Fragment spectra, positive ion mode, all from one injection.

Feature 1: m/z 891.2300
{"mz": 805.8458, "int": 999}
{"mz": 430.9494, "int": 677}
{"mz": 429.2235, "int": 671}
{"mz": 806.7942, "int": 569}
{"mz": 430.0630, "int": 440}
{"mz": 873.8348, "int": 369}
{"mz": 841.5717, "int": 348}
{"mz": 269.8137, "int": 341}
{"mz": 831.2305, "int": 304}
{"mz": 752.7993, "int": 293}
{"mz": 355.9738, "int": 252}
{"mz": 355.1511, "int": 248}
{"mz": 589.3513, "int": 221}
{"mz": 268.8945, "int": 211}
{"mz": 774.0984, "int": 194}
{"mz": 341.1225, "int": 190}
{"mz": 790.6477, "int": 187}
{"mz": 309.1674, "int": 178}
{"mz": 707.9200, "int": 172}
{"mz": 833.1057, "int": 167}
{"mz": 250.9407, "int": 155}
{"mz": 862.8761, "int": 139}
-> Ion formula probably C42H44NaO20+. Much of the strong signal is not assigned to this ion. RT = 17.6 min

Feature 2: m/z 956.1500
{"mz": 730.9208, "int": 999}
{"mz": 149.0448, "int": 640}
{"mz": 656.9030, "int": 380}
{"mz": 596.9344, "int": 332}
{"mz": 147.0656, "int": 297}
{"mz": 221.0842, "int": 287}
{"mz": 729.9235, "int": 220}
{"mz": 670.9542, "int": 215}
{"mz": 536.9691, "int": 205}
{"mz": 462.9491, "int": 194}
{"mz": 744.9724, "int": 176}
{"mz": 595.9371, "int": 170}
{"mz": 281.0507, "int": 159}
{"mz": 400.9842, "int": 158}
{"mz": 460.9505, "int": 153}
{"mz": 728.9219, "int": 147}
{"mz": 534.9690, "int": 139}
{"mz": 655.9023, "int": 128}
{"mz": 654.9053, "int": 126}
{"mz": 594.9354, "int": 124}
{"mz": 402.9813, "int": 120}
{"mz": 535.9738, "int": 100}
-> By mass alone: 149.0448 C5H9O5+, 147.0656 C6H11O4+. RT = 18.5 min

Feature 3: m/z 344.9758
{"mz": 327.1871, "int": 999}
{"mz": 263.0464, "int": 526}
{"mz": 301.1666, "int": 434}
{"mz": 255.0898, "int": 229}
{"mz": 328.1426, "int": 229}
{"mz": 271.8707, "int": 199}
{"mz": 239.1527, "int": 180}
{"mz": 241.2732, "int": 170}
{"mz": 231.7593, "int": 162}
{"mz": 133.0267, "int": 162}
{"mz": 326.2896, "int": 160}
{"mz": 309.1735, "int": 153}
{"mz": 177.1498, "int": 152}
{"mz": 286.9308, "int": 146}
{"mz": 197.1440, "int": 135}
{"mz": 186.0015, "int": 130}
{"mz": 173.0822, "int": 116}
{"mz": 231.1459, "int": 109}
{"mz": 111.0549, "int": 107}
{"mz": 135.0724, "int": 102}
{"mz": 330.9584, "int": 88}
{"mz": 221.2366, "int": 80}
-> By mass alone: 111.0549 C5H7N2O+. RT = 18.8 min

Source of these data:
MS platform: LTQ Velos ETD
Run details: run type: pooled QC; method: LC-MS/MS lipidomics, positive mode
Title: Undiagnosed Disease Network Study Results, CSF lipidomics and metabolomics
